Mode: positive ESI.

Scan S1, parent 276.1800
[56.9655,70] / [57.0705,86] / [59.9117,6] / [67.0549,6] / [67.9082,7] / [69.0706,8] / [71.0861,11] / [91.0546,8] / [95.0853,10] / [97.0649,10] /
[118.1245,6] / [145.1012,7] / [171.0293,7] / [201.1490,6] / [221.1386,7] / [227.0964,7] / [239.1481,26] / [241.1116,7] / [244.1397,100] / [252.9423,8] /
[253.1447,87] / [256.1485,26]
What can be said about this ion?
Ion formula probably C13H26NO5+. This scan alone may not settle the call. Some main peaks are unassigned, so the spectrum may be mixed. Eluted at 6.9 min.

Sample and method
Species: Papio
MS platform: Q Exactive
Preparation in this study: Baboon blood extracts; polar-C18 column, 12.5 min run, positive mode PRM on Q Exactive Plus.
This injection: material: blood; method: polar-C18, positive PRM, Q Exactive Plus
Data set: Massive UTEP BB Pos PRM 04192019
